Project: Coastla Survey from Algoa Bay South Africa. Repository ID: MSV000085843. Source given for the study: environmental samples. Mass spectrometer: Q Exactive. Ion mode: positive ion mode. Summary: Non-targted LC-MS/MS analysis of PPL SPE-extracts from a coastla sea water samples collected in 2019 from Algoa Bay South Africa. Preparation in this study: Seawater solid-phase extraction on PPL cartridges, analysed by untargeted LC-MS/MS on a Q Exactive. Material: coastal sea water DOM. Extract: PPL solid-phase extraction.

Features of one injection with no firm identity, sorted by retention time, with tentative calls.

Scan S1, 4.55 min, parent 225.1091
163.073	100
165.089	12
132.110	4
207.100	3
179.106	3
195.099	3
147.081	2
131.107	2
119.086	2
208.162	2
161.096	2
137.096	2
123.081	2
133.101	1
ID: Precursor loses C2H4O2 to 165.089.

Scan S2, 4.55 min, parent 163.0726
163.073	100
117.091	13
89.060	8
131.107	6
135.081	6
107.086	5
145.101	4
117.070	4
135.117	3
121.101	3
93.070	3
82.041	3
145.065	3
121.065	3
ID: Fragments with one fitting formula: 121.065 C8H9O+, 107.086 C8H11+, 93.070 C7H9+, 89.060 C4H9O2+. Commonly read as 89.060 (polyethylene glycol unit), though other structures fit.

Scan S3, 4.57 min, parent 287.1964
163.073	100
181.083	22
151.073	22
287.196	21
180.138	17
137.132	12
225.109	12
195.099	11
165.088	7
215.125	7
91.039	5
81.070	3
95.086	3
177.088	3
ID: Fragments with one fitting formula: 137.132 C10H17+, 91.039 C3H7O3+.

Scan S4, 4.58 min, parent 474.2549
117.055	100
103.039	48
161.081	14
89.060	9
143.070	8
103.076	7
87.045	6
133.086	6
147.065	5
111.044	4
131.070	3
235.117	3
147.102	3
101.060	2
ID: Likely COC(=O)COCCOCCOCCOCCOCCOCCOCCOCC(=O)O (C19H36O12, [M+NH4]+). Likely class: Carboxylic acids and derivatives. (p = 0.72).
Peak assignments: 87.045 C4H7O2+; 89.060 C4H9O2+; 103.039 C4H7O3+; 103.076 C5H11O2+; 117.055 C5H9O3+ (*CCOCC(=O)OC); 133.086 C6H13O3+; 143.070 C7H11O3+; 147.065 C6H11O4+; 161.081 C7H13O4+ (*CCOCCOCC(=O)OC)
Chance of each structure for C19H36O12 [M+NH4]+: COC(=O)COCCOCCOCCOCCOCCOCCOCCOCC(=O)O: 72%; not listed: 28%

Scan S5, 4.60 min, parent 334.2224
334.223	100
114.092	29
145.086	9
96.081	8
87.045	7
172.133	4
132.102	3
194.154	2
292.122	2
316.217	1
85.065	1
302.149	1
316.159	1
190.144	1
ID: Best ion formula, uncertain: C16H32NO6+. (p = 0.56).
Peak assignments: 85.065 C5H9O+; 87.045 C4H7O2+; 96.081 C6H10N+; 114.092 C6H12NO+; 132.102 C6H14NO2+; 145.086 C7H13O3+; 172.133 C9H18NO2+; 334.223 C16H32NO6+ (precursor)

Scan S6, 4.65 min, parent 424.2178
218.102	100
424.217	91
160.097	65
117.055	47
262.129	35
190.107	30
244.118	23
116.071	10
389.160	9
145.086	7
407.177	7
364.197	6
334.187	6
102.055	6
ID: Best ion formula, uncertain: C18H34NO10+. (p = 0.51).
Peak assignments: 102.055 C4H8NO2+; 116.071 C5H10NO2+; 117.055 C5H9O3+; 145.086 C7H13O3+; 160.097 C7H14NO3+; 190.107 C8H16NO4+; 218.102 C9H16NO5+; 244.118 C11H18NO5+; 262.129 C11H20NO6+; 334.187 C15H28NO7+ loss of C3H6O3; 364.197 C16H30NO8+ loss of C2H4O2; 424.217 C18H34NO10+ (precursor)

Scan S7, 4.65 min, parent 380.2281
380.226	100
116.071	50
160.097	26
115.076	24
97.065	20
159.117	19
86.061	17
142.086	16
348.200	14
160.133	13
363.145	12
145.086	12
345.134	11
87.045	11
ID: Candidate ion formulas, none certain: C17H34NO8+ 0.73. If C17H34NO8+: peaks explained: 160.133 C8H18NO2+, 160.097 C7H14NO3+, 159.117 C12H15+, 145.086 C7H13O3+, 115.076 C6H11O2+, 97.065 C6H9O+, 87.045 C4H7O2+.

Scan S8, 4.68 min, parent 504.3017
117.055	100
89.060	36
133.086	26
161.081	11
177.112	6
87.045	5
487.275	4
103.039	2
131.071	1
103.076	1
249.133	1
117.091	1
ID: Likely COC(=O)COCCOCCOCCOCCOCCOCCOCCOCCOCCO (C21H42O12, [M+NH4]+). Likely class: Carboxylic acids and derivatives. (p = 0.79).
Peak assignments: 87.045 C4H7O2+; 89.060 C4H9O2+ (*CCOCCO); 117.055 C5H9O3+; 133.086 C6H13O3+ (*CCOCCOCCO); 161.081 C7H13O4+; 177.112 C8H17O4+ (*CCOCCOCCOCCO)
Chance of each structure for C21H42O12 [M+NH4]+: COC(=O)COCCOCCOCCOCCOCCOCCOCCOCCOCCO: 79%; not listed: 21%

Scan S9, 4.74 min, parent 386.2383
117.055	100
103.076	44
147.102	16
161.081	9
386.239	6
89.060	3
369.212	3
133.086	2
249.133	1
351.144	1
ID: [M+NH4]+ of C16H32O9; best candidate, uncertain: COCCOCCOCCOCCOCCOCCOCC(=O)OC. Likely class: Carboxylic acids and derivatives. (p = 0.68).
Peak assignments: 103.076 C5H11O2+; 117.055 C5H9O3+; 147.102 C7H15O3+; 161.081 C7H13O4+; 386.239 C16H36NO9+ (precursor)
Chance of each structure for C16H32O9 [M+NH4]+: COCCOCCOCCOCCOCCOCCOCC(=O)OC: 68%; COCCOCCOCCOCCOCCOCCOCCC(=O)O: 3%; not listed: 29%

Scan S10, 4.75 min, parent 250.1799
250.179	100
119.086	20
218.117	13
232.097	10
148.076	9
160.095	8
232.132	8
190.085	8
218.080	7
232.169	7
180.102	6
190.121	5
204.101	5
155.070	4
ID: Precursor loses H2O to 232.169. Fragments with one fitting formula: 148.076 C9H10NO+, 119.086 C9H11+.

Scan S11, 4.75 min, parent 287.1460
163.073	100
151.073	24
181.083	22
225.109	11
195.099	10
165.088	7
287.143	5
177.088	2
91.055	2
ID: The ion is C12H24NaO6+. This scan alone may not settle the call. Some main peaks are unassigned, so the spectrum may be mixed.

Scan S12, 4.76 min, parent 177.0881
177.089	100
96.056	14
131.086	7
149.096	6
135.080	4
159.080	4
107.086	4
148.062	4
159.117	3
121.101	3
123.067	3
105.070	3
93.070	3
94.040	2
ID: Fragments with one fitting formula: 148.062 C6H6N5+, 135.080 C9H11O+, 123.067 C5H7N4+, 121.101 C9H13+, 107.086 C8H11+, 105.070 C8H9+, 96.056 C4H6N3+, 94.040 C4H4N3+, 93.070 C7H9+.

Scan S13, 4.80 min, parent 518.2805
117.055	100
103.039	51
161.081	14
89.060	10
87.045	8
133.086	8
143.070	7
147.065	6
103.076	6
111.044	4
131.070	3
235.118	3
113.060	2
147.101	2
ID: [M+NH4]+ of C21H40O13; best candidate, uncertain: COC(=O)COCCOCCOCCOCCOCCOCCOCCOCCOCC(=O)O. Likely class: Carboxylic acids and derivatives. (p = 0.66).
Peak assignments: 87.045 C4H7O2+; 89.060 C4H9O2+; 103.039 C4H7O3+; 103.076 C5H11O2+; 117.055 C5H9O3+; 133.086 C6H13O3+; 143.070 C7H11O3+; 147.065 C6H11O4+; 161.081 C7H13O4+
Chance of each structure for C21H40O13 [M+NH4]+: COC(=O)COCCOCCOCCOCCOCCOCCOCCOCCOCC(=O)O: 66%; not listed: 34%

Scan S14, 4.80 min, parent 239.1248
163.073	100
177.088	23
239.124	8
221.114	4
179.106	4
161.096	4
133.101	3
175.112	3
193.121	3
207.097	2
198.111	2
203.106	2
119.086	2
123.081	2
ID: Best ion formula, uncertain: C11H20NaO4+. This spectrum alone may not be enough to confirm it. (p = 0.55).
Peak assignments: 163.073 C8H12NaO2+ loss of C3H8O2; 177.088 C9H14NaO2+ loss of C2H6O2; 221.114 C11H18NaO3+ loss of H2O; 239.124 C11H20NaO4+ (precursor)

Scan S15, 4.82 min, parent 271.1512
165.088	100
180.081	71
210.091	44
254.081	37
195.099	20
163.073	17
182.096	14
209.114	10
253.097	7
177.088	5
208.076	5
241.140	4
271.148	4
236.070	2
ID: Best ion formula, uncertain: C10H19N6O3+. Another ion of the same compound would help confirm this. Some main peaks are unassigned, so the spectrum may be mixed.

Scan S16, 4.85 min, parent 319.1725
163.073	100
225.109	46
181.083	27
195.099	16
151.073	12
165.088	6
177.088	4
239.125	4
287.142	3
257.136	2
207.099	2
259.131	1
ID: Tentatively COCN(CO)c1nc(NCO)nc(N(COC)COC)n1 or a related isomer (C11H22N6O5, [M+H]+). (p = 0.52).
Peak assignments: 163.073 C6H7N6+; 165.088 C6H9N6+; 181.083 C5H13N2O5+; 225.109 C8H13N6O2+ loss of C3H10O3
Chance of each structure for C11H22N6O5 [M+H]+: COCN(CO)c1nc(NCO)nc(N(COC)COC)n1: 30%; COCNc1nc(N(CO)COC)nc(N(CO)COC)n1: 24%; not listed: 46%

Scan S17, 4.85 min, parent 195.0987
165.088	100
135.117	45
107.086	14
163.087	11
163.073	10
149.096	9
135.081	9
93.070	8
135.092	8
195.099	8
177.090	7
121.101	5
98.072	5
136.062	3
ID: Ion C11H15O3+, likely [M+H]+ of C11H14O3; structure open.

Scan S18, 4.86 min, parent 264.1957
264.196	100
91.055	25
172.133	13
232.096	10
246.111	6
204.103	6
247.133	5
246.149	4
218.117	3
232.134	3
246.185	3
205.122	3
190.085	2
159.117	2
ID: Best ion formula, uncertain: C16H26NO2+. (p = 0.89).
Peak assignments: 91.055 C7H7+; 159.117 C12H15+; 172.133 C9H18NO2+ loss of C7H8; 205.122 C13H17O2+ loss of C3H9N; 264.196 C16H26NO2+ (precursor)

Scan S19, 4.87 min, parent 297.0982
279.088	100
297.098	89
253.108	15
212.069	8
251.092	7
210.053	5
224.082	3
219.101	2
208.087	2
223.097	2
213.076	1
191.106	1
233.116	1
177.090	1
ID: [M+H]+ of C15H12N4O3; best candidate, uncertain: 4-Carboxynevirapine, O=C1Nc2c(C(=O)O)ccnc2N(C2CC2)c2ncccc21. (p = 0.56).
Peak assignments: 251.092 C14H11N4O+ loss of CH2O2; 253.108 C14H13N4O+ loss of CO2; 279.088 C15H11N4O2+ loss of H2O; 297.098 C15H13N4O3+ (precursor)
Chance of each structure for C15H12N4O3 [M+H]+: 4-Carboxynevirapine, O=C1Nc2c(C(=O)O)ccnc2N(C2CC2)c2ncccc21: 56%; not listed: 44%

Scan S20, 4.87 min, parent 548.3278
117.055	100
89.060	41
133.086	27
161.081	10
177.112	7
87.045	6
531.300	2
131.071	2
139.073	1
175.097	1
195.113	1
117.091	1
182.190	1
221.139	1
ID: Likely COC(=O)COCCOCCOCCOCCOCCOCCOCCOCCOCCOCCO (C23H46O13, [M+NH4]+). Likely class: Carboxylic acids and derivatives. (p = 0.73).
Peak assignments: 87.045 C4H7O2+; 89.060 C4H9O2+ (*CCOCCO); 117.055 C5H9O3+; 133.086 C6H13O3+ (*CCOCCOCCO); 161.081 C7H13O4+; 177.112 C8H17O4+ (*CCOCCOCCOCCO)
Chance of each structure for C23H46O13 [M+NH4]+: COC(=O)COCCOCCOCCOCCOCCOCCOCCOCCOCCOCCO: 73%; O=C(O)CCOCCOCCOCCOCCOCCOCCOCCOCCOCCOCCO: 4%; not listed: 23%

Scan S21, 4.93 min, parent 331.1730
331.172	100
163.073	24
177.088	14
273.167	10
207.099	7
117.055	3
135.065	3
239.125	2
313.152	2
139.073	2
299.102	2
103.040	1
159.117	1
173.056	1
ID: Best ion formula, uncertain: C12H23N6O5+. This scan alone may not settle the call. (p = 0.75).
Peak assignments: 103.040 C4H7O3+; 117.055 C5H9O3+; 135.065 C5H11O4+; 163.073 C6H7N6+; 173.056 C6H9N2O4+; 177.088 C7H9N6+; 239.125 C9H15N6O2+ loss of C3H8O3; 273.167 C10H21N6O3+ loss of C2H2O2; 331.172 C12H23N6O5+ (precursor)
Chance of each structure: COCN(COC)c1nc(NC=O)nc(N(COC)COC)n1 as [M+H]+: 6%; COCN(CO)c1nc(N(CO)COC)nc(N(CO)COC)n1 as [M+H-H2O]+: 4%; COCN(CO)c1nc(N(CO)CO)nc(N(COC)COC)n1 as [M+H-H2O]+: 3%; not listed: 87%

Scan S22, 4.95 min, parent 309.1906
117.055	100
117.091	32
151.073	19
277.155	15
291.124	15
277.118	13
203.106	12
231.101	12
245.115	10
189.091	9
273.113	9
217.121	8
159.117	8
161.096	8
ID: Fragments with one fitting formula: 117.091 C6H13O2+, 117.055 C5H9O3+.

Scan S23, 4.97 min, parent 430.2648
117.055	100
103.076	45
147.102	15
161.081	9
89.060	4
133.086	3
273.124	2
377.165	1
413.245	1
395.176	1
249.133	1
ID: [M+NH4]+ of C18H36O10; best candidate, uncertain: COCCOCCOCCOCCOCCOCCOCCOCC(=O)OC. Likely class: Carboxylic acids and derivatives. (p = 0.68).
Peak assignments: 89.060 C4H9O2+; 103.076 C5H11O2+; 117.055 C5H9O3+; 147.102 C7H15O3+; 161.081 C7H13O4+
Chance of each structure for C18H36O10 [M+NH4]+: COCCOCCOCCOCCOCCOCCOCCOCC(=O)OC: 68%; COCCOCCOCCOCCOCCOCCOCCOCCC(=O)O: 5%; not listed: 27%

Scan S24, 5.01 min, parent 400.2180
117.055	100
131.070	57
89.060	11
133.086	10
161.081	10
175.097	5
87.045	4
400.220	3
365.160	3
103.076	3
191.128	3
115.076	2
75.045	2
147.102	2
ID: Ion C16H34NO10+, likely [M+NH4]+ of C16H30O10; structure open. (p = 0.71).
Peak assignments: 87.045 C4H7O2+; 89.060 C4H9O2+; 117.055 C5H9O3+; 131.070 C6H11O3+; 133.086 C6H13O3+; 161.081 C7H13O4+; 175.097 C8H15O4+; 400.220 C16H34NO10+ (precursor)
Chance of each structure for C16H30O10 [M+NH4]+: COC(=O)COCCOCCOCCOCCOCCOCC(=O)OC: 30%; O=C(O)CCOCCOCCOCCOCCOCCOCCC(=O)O: 26%; not listed: 44%

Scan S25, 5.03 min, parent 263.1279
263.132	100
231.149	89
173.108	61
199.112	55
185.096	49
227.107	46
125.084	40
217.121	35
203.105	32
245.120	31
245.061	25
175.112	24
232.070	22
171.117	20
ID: Ion C15H19O4+, likely [M+H]+ of C15H18O4; structure open. (p = 0.78).
Peak assignments: 171.117 C13H15+ loss of C2H4O4; 175.112 C12H15O+ loss of C3H4O3; 185.096 C13H13O+ loss of C2H6O3; 199.112 C14H15O+ loss of CH2O2 + H2O; 227.107 C15H15O2+ loss of 2 H2O

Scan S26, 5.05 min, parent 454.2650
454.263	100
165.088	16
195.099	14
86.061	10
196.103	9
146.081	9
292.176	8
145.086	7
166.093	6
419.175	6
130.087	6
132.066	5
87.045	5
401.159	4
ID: Fragments with one fitting formula: 146.081 C6H12NO3+, 145.086 C7H13O3+, 132.066 C5H10NO3+, 130.087 C6H12NO2+, 87.045 C4H7O2+.

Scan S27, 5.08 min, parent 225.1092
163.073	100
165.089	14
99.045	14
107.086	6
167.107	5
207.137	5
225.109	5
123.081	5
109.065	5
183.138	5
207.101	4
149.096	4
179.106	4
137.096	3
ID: Best ion formula, uncertain: C10H18NaO4+. This spectrum alone may not be enough to confirm it. (p = 0.55).
Peak assignments: 99.045 C5H7O2+; 107.086 C8H11+; 109.065 C7H9O+; 123.081 C8H11O+; 149.096 C10H13O+ loss of H5NaO3; 163.073 C8H12NaO2+ loss of C2H6O2; 165.089 C8H14NaO2+ loss of C2H4O2; 167.107 C10H15O2+ loss of H3NaO2; 225.109 C10H18NaO4+ (precursor)

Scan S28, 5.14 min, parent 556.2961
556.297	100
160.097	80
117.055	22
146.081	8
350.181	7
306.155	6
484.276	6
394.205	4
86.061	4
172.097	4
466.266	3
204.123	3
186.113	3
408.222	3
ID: Candidate ion formulas, none certain: C24H46NO13+ 0.83. If C24H46NO13+: fragments: 484.276 C21H42NO11+, 466.266 C21H40NO10+, 350.181 C15H28NO8+, 306.155 C13H24NO7+, 204.123 C9H18NO4+, 186.113 C9H16NO3+, 172.097 C8H14NO3+, 160.097 C7H14NO3+, 117.055 C5H9O3+.

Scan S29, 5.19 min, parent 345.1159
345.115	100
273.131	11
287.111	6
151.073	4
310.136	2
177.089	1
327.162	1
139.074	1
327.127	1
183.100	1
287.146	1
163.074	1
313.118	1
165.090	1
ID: Best ion formula, uncertain: C13H22NaO9+. Another ion of the same compound would help confirm this. (p = 0.61).
Peak assignments: 139.074 C6H12NaO2+; 151.073 C7H12NaO2+; 163.074 C8H12NaO2+; 165.090 C8H14NaO2+; 177.089 C9H14NaO2+; 183.100 C8H16NaO3+; 273.131 C11H22NaO6+ loss of C2O3; 287.111 C11H20NaO7+ loss of C2H2O2; 345.115 C13H22NaO9+ (precursor)
